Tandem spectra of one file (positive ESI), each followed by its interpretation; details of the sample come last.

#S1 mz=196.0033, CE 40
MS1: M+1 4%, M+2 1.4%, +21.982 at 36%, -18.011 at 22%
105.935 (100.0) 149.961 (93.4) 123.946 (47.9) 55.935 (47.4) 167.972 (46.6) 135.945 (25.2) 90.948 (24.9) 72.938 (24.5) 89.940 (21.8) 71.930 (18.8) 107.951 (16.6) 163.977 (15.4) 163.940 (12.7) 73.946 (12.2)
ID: Likely inorganic or metal-containing ion. RT 182 s.

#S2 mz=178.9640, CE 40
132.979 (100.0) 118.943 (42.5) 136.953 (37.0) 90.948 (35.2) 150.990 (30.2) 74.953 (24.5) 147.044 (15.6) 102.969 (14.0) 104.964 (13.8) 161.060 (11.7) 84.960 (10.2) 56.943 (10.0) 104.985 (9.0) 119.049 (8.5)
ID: Likely inorganic or metal-containing ion. The spectrum may be mixed. RT 183 s.

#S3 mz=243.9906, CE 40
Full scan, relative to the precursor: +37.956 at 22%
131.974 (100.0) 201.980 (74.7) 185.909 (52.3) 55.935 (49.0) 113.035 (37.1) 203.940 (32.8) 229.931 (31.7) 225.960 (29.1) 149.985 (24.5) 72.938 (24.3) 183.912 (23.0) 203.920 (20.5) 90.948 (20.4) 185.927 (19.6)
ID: Likely inorganic or metal-containing ion. RT 183 s.

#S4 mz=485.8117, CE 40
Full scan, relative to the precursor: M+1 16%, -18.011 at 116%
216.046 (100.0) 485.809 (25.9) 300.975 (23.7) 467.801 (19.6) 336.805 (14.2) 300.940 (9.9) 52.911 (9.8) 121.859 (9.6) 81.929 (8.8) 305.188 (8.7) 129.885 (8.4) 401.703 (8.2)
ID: Likely inorganic or metal-containing ion. RT 178 s.

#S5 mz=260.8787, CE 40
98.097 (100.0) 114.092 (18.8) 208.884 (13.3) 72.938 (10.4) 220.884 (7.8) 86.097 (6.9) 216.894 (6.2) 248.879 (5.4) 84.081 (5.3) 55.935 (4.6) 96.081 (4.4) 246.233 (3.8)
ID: Not annotated. The spectrum may be mixed. RT 180 s.

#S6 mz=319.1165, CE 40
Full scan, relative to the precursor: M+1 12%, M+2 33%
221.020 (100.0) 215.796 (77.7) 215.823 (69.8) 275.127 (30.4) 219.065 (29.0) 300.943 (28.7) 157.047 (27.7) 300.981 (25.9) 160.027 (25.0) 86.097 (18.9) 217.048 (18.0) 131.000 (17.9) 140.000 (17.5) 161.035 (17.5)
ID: Precursor loses CO2 to 275.127. By mass alone: 86.097 C5H12N+. RT 183 s.

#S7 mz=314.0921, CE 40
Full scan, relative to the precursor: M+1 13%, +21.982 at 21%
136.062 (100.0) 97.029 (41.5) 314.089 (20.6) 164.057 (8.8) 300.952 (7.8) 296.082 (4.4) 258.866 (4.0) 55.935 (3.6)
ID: Likely 5'-Deoxy-5'-(methylsulfinyl)adenosine, C[S+]([O-])CC1OC(n2cnc3c(N)ncnc32)C(O)C1O (C11H15N5O4S, [M+H]+). RT 184 s.
Ranked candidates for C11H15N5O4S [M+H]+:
0.71 5'-Deoxy-5'-(methylsulfinyl)adenosine, C[S+]([O-])CC1OC(n2cnc3c(N)ncnc32)C(O)C1O
0.29 not listed
Assigned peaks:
97.029 = C5H5O2+
136.062 = C5H6N5+ protonated adenine
164.057 = C6H6N5O+
296.082 = C11H14N5O3S+ (loss of H2O)
314.089 = C11H16N5O4S+ (precursor)

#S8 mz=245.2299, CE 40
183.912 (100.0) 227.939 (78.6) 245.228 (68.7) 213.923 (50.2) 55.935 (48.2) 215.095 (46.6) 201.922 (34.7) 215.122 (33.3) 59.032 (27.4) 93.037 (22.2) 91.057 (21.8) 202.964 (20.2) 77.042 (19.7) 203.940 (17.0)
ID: Unassigned. The spectrum may be mixed. RT 180 s.

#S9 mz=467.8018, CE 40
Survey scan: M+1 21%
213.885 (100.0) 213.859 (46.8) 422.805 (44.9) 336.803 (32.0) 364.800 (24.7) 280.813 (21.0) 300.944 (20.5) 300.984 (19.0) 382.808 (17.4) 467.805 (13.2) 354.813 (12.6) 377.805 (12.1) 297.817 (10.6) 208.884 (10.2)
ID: Likely inorganic or metal-containing ion. This scan alone may not settle the call. RT 178 s.

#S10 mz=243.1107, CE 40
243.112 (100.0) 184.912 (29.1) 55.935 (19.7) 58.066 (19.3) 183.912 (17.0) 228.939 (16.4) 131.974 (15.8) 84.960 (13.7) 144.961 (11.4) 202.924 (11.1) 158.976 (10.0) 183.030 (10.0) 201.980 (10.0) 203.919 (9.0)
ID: Ion formula C12H16N2NaO2+; adduct and structure open. This ion alone may not settle the call. The spectrum may be mixed. RT 181 s.

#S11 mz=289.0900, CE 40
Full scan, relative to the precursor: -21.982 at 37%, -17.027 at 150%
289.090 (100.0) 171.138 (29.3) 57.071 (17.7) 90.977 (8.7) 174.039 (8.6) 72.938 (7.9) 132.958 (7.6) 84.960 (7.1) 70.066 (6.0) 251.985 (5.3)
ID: By mass alone: 70.066 C4H8N+, 57.071 C4H9+. RT 182 s.

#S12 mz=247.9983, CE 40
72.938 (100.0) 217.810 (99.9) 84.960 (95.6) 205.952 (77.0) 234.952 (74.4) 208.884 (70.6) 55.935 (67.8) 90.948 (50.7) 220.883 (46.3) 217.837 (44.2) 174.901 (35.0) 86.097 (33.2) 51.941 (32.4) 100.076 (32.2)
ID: Likely inorganic or metal-containing ion. The spectrum may be mixed. RT 181 s.

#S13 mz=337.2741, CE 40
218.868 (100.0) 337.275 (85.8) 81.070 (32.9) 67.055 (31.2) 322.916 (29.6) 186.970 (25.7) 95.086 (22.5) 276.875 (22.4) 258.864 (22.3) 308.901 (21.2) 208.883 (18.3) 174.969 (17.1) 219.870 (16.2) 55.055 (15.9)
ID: Ion formula C21H37O3+; adduct and structure open. This scan alone may not settle the call. Much of the strong signal is not assigned to this ion. The spectrum may be mixed. RT 181 s.

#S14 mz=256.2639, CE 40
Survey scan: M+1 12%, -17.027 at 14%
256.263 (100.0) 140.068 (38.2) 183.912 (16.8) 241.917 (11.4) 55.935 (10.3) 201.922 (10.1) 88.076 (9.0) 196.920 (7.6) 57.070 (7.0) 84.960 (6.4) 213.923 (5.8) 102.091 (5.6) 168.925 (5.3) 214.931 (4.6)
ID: Likely formula C16H33NO ([M+H]+, ion C16H34NO+). RT 183 s.

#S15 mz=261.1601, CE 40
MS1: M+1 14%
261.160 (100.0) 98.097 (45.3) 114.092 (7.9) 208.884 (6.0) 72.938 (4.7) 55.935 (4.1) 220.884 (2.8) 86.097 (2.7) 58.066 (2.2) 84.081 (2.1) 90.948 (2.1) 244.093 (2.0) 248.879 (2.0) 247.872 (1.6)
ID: Tentative formulas, best first: C15H21N2O2+ (score 0.40, explains 48%). By mass alone: 114.092 C6H12NO+, 98.097 C6H12N+, 86.097 C5H12N+. RT 180 s.

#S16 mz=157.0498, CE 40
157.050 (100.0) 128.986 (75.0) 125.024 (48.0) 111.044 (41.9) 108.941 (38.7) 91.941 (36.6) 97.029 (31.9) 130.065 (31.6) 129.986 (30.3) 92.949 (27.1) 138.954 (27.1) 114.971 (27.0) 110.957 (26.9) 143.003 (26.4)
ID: Best ion formula, uncertain: C7H9O4+. This scan alone may not settle the call. The spectrum may be mixed. RT 179 s.

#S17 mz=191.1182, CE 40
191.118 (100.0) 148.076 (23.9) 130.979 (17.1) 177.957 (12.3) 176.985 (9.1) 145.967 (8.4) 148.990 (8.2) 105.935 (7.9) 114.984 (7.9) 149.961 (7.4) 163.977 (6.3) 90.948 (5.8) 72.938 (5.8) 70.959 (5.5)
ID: Likely inorganic or metal-containing ion. The spectrum may be mixed. RT 182 s.

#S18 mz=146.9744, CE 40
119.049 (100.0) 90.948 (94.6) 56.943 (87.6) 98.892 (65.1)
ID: Likely inorganic or metal-containing ion. The spectrum may be mixed. RT 183 s.

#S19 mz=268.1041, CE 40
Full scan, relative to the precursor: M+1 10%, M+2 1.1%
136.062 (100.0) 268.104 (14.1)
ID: Likely Adenosine, Nc1ncnc2c1ncn2C1OC(CO)C(O)C1O (C10H13N5O4, [M+H]+). RT 181 s.
Ranked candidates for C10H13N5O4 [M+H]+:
0.75 Adenosine, Nc1ncnc2c1ncn2C1OC(CO)C(O)C1O
0.25 not listed
Assigned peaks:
136.062 = C5H6N5+ protonated adenine
268.104 = C10H14N5O4+ (precursor)

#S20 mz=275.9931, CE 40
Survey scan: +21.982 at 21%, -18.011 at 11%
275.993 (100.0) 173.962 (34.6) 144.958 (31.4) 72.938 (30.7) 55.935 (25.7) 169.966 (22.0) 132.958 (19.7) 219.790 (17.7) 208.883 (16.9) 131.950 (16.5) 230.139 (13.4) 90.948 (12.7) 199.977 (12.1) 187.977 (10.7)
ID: Likely inorganic or metal-containing ion. RT 180 s.

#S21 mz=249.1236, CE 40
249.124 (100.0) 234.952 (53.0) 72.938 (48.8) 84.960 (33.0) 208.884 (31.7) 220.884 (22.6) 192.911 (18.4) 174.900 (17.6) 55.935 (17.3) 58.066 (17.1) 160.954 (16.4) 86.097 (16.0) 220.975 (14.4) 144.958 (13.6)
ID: Likely inorganic or metal-containing ion. The spectrum may be mixed. RT 179 s.

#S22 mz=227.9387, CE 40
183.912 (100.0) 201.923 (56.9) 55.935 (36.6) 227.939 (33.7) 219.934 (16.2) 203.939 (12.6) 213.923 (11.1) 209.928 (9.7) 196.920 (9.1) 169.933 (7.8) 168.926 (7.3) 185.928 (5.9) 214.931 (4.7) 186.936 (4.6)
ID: Likely inorganic or metal-containing ion. RT 180 s.

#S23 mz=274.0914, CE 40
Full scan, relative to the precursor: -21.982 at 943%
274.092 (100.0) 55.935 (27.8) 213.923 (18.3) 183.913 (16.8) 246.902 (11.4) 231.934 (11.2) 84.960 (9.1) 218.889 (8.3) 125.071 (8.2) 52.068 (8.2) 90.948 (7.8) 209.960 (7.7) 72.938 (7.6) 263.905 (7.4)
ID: Ion formula C10H13N5NaO3+; adduct and structure open. This ion alone may not settle the call. RT 179 s.

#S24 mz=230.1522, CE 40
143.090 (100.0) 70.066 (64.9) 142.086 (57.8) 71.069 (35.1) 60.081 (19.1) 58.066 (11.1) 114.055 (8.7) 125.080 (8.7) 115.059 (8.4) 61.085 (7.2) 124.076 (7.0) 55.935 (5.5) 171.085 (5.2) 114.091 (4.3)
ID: By mass alone: 124.076 C7H10NO+, 70.066 C4H8N+, 60.081 C3H10N+, 58.066 C3H8N+. The spectrum may be mixed. RT 178 s.

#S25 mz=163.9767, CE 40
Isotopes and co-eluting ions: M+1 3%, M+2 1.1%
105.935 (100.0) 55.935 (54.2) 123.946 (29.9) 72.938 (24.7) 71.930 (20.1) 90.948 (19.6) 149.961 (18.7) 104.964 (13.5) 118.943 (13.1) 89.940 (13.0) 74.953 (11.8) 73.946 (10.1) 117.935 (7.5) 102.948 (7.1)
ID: Likely inorganic or metal-containing ion. RT 179 s.

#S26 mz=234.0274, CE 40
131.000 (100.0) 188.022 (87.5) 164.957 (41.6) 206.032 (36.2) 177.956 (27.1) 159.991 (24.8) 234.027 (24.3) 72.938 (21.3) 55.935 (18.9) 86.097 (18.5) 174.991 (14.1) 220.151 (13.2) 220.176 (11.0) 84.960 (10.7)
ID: Tentative formulas, best first: C6H9N3O5P+ (score 0.47, explains 52%). Precursor loses CO to 206.032, CH2O2 to 188.022. RT 182 s.

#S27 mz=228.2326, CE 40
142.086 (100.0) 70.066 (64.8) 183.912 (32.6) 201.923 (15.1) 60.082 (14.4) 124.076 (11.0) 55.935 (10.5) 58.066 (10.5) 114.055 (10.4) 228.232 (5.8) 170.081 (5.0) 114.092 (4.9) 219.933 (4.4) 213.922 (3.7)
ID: By mass alone: 70.066 C4H8N+, 60.082 C3H10N+, 58.066 C3H8N+. The spectrum may be mixed. RT 181 s.

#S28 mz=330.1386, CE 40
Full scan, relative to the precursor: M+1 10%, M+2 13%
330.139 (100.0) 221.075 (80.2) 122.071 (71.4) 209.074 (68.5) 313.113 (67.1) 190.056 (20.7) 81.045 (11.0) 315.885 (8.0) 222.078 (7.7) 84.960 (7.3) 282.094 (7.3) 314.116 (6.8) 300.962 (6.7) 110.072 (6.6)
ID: Tentative formulas, best first: C16H20N5OS+ (score 0.90, explains 71%). Top candidate: [M+H]+ of C16H19N5OS. If C16H20N5OS+: fragment formulas: 313.113 C16H17N4OS+, 221.075 C11H13N2OS+, 209.074 C10H13N2OS+, 122.071 C6H8N3+, 110.072 C5H8N3+, 81.045 C4H5N2+. Precursor loses NH3 to 313.113. RT 179 s.

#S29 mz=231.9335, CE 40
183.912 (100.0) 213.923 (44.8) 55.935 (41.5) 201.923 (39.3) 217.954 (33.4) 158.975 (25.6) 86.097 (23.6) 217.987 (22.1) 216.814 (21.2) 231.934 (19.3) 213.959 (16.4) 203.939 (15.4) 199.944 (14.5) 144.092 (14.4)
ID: Likely inorganic or metal-containing ion. The spectrum may be mixed. RT 179 s.

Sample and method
Organism or sample type: Triticum aestivum
Acquired on: Thermo Q Exactive HF-X Orbitrap
Strain: Zhengmai 7698
Material: grain
Method: positive polarity, C18
Extract: 80% methanol
This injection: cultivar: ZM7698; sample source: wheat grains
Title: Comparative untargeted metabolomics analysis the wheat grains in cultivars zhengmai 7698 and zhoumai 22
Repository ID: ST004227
